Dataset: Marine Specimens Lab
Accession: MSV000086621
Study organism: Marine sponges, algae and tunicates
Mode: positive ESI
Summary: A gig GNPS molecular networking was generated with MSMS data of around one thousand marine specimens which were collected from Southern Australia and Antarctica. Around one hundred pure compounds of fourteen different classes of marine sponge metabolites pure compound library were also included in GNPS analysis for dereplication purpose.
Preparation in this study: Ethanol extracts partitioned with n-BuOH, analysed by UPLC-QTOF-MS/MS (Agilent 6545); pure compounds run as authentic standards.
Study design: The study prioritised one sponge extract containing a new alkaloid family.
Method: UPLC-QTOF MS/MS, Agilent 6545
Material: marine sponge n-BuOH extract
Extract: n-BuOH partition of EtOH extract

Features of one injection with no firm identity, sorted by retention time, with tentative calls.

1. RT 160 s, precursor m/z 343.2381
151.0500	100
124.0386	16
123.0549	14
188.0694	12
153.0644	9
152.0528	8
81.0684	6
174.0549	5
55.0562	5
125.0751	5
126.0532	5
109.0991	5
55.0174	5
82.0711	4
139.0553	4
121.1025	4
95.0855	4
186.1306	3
Ranked ion formulas (unconfirmed): C21H31N2O2+, score 0.20.

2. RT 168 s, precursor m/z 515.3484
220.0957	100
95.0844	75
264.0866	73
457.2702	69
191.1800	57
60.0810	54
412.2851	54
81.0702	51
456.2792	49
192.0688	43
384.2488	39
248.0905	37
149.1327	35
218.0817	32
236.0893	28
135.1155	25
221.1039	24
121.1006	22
Ranked ion formulas (unconfirmed): C27H51N2O5S+, score 0.25. Neutral losses: C3H9N to 456.2792. By mass alone: 149.1327 C11H17+, 81.0702 C6H9+, 60.0810 C3H10N+.

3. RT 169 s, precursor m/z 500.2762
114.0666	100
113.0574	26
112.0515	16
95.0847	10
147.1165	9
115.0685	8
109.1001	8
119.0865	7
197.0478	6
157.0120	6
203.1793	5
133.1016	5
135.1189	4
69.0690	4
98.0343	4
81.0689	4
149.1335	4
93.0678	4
By mass alone: 147.1165 C11H15+, 133.1016 C10H13+.

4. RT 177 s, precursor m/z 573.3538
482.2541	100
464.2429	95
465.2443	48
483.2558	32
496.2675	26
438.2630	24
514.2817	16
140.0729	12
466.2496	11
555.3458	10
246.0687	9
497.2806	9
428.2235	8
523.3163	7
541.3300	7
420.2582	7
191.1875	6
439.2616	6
Neutral losses: H2O to 555.3458, C3H9N to 514.2817.

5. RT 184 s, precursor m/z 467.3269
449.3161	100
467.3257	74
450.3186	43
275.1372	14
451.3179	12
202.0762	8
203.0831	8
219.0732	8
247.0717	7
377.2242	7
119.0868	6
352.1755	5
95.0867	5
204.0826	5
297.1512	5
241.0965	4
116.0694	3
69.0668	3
Neutral losses: H2O to 449.3161. By mass alone: 95.0867 C7H11+.

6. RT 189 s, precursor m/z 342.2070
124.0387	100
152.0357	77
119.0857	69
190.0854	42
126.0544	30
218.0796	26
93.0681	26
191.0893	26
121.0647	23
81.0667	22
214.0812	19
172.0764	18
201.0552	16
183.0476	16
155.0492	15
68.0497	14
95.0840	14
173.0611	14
By mass alone: 119.0857 C9H11+, 68.0497 C4H6N+.

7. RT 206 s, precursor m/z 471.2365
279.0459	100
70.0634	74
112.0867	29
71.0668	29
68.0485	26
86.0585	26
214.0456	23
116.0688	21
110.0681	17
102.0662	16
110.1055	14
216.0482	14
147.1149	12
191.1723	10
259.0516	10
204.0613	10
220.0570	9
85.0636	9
By mass alone: 86.0585 C4H8NO+.

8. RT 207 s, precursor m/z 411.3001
221.1288	100	C12H17N2O2+
151.0502	32	C7H7N2O2+
119.0856	18	C9H11+
222.1322	14
287.1745	5	C17H23N2O2+
165.0654	5	C8H9N2O2+
223.1418	3
121.1018	3
109.1020	3
203.0813	2
95.0869	2
69.0701	2
123.0562	2
Ion formula probably C26H39N2O2+.

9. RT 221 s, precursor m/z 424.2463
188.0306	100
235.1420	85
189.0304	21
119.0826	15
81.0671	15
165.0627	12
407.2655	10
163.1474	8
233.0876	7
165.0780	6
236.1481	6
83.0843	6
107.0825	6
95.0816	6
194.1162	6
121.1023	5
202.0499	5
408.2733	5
By mass alone: 121.1023 C9H13+, 83.0843 C6H11+.

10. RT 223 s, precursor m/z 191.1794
91.0529	100	C7H7+
79.0529	79	C6H7+
55.0541	54	C4H7+
105.0693	46	C8H9+ (loss of C6H14)
77.0389	46	C6H5+
67.0537	32	C5H7+
78.0403	24
95.0829	22
118.0711	20
80.0616	20
81.0688	20	C6H9+
53.0378	20	C4H5+
78.0309	20
92.0649	18
107.0875	18
103.0489	15
97.1064	14
93.0673	13
Ion formula C14H23+; adduct and structure open. A better scan would help confirm this.

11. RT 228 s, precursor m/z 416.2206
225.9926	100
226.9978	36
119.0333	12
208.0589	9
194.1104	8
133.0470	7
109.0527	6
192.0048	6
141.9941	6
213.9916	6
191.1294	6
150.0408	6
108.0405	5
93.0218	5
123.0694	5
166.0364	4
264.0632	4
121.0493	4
Ranked ion formulas (unconfirmed): C19H34N3O5S+, score 0.10.

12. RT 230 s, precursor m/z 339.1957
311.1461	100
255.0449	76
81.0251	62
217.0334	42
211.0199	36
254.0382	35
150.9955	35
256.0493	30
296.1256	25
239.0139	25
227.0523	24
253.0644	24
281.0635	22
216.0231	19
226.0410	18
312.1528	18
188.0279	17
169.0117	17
Ion formula probably C22H27O3+. A better scan would help confirm this. Some main peaks are unassigned, so the spectrum may be mixed.

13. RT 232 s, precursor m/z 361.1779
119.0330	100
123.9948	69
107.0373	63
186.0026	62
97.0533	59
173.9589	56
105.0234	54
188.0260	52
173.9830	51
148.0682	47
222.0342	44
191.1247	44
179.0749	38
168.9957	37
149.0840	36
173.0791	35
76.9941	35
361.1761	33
Ion formula probably C22H26NaO3+. This ion alone may not settle the call. Some main peaks are unassigned, so the spectrum may be mixed.

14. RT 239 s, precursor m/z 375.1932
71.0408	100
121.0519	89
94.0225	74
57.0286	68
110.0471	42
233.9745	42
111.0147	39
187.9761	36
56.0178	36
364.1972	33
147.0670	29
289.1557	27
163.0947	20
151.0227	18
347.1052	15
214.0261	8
Ion formula probably C23H28NaO3+. This ion alone may not settle the call. Some main peaks are unassigned, so the spectrum may be mixed.

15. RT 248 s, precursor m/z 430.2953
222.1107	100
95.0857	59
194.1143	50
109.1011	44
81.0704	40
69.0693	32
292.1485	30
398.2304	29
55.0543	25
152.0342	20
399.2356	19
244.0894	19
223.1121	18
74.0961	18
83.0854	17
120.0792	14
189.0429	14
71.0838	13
By mass alone: 109.1011 C8H13+, 95.0857 C7H11+, 83.0854 C6H11+, 81.0704 C6H9+, 74.0961 C4H12N+, 69.0693 C5H9+, 55.0543 C4H7+.
